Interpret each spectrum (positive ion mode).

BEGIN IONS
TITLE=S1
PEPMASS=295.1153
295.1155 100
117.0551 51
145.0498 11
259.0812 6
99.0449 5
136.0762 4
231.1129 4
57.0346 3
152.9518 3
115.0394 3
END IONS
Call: Fragments with one fitting formula: 136.0762 C8H10NO+, 117.0551 C5H9O3+, 115.0394 C5H7O3+, 99.0449 C5H7O2+. Formula: undetermined. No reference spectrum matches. tR 2.1 min.

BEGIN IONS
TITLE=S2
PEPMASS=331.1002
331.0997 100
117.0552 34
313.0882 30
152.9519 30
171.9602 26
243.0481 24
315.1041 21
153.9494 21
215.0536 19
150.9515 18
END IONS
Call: Fragments with one fitting formula: 117.0552 C5H9O3+. Formula: undetermined. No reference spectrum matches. tR 2.1 min.

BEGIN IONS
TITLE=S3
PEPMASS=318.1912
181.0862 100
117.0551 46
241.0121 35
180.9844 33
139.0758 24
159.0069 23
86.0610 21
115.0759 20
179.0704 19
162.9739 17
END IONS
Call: Fragments with one fitting formula: 117.0551 C5H9O3+, 115.0759 C6H11O2+, 86.0610 C4H8NO+. Formula: undetermined. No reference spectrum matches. tR 2.1 min.

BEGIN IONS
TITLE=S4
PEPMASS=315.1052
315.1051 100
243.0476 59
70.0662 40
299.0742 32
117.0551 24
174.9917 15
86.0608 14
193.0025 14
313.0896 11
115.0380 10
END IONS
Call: Fragments with one fitting formula: 117.0551 C5H9O3+, 86.0608 C4H8NO+. Formula: undetermined. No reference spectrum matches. tR 2.2 min.

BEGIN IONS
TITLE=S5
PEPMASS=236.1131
117.0550 100 C5H9O3+
201.0761 48 C9H13O5+ (loss of H2O + NH3)
73.0658 46 C4H9O+
158.0602 45
113.0602 36 C6H9O2+
101.0240 35 C4H5O3+
146.0603 31
57.0346 23 C3H5O+
176.9698 22
101.0604 20 C5H9O2+
END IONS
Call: Best ion formula, uncertain: C9H18NO6+. tR 2.2 min.

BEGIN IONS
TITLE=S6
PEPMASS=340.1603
117.0550 100 C5H9O3+
189.0763 38 C8H13O5+
175.0604 34 C7H11O5+
145.0499 34 C6H9O4+
305.1231 30 C13H21O8+ (loss of H2O + NH3)
115.0394 27 C5H7O3+
73.0658 18 C4H9O+
129.0552 17 C6H9O3+
171.0654 16 C8H11O4+
101.0605 16 C5H9O2+
END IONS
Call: Best ion formula, uncertain: C13H26NO9+. Another ion of the same compound would help confirm this. tR 2.2 min.

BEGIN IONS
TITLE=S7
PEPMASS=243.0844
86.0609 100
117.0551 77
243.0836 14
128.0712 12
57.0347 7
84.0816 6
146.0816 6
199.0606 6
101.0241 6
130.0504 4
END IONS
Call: Fragments with one fitting formula: 117.0551 C5H9O3+, 101.0241 C4H5O3+, 86.0609 C4H8NO+, 84.0816 C5H10N+. Formula: undetermined. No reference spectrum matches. tR 2.2 min.

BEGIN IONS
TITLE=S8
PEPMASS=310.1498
227.0527 100
275.1123 100 C12H19O7+ (loss of H2O + NH3)
101.0605 87 C5H9O2+
117.0551 84 C5H9O3+
145.0498 83 C6H9O4+
175.0604 74 C7H11O5+
259.0814 61
203.0553 52
73.0658 49 C4H9O+
129.0551 48 C6H9O3+
END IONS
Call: Best ion formula, uncertain: C12H24NO8+. tR 2.2 min.

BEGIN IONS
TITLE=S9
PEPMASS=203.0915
73.0658 100 C4H9O+
130.0503 62
113.0601 50 C6H9O2+ (loss of C3H6O3)
84.0452 44
101.0604 41 C5H9O2+
85.0292 40 C4H5O2+
85.0656 39 C5H9O+
101.0240 34 C4H5O3+
115.0757 26 C6H11O2+ (loss of C3H4O3)
203.0917 22 precursor
END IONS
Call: Best ion formula, uncertain: C9H15O5+. Another ion of the same compound would help confirm this. tR 2.2 min.

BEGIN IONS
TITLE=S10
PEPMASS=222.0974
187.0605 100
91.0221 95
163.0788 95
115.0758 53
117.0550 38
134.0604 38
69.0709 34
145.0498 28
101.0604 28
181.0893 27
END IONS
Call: C8H16NO6+; most likely C8H12O6 as [M+NH4]+. No structure assigned. tR 2.2 min.

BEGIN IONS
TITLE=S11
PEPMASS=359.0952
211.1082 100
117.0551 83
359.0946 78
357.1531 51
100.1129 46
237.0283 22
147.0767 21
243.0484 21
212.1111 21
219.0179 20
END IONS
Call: Fragments with one fitting formula: 147.0767 C5H11N2O3+, 117.0551 C5H9O3+, 100.1129 C6H14N+. Formula: undetermined. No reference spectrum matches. tR 2.2 min.

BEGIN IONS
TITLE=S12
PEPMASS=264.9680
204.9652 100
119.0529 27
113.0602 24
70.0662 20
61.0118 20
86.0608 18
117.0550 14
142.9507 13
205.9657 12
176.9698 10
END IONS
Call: Formula: undetermined. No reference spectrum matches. tR 2.2 min.

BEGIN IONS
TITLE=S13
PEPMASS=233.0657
158.0602 100
117.0551 91 C5H9O3+
89.0242 56 C3H5O3+
57.0346 49 C3H5O+
146.0604 33
132.0659 26
71.0138 22 C3H3O2+
85.0293 22 C4H5O2+
131.0344 19 C5H7O4+
105.0376 18
END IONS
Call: Best ion formula, uncertain: C9H13O7+. The call may need more than this one scan. tR 2.1 min.

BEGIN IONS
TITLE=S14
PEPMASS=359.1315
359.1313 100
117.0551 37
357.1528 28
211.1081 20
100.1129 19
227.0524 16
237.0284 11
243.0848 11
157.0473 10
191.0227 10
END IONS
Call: Fragments with one fitting formula: 117.0551 C5H9O3+, 100.1129 C6H14N+. Formula: undetermined. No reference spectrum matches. tR 2.2 min.

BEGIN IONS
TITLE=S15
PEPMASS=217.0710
101.0240 100 C4H5O3+
117.0550 62 C5H9O3+
158.0602 39
73.0658 25 C4H9O+
99.0448 24 C5H7O2+
57.0346 24 C3H5O+
217.0711 16 precursor
101.0603 11 C5H9O2+
86.0608 10
71.0501 9 C4H7O+
END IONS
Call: C9H13O6+; most likely C9H12O6 as [M+H]+. No structure assigned. tR 2.2 min.

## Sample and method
Species: Fusarium fujikuroi
Mass spectrometer: Q Exactive
Medium: high-nitrogen ICI medium (60 mM NH4NO3)
Treatment: unconditioned medium control
Material: culture extract
Dataset: Fusarium
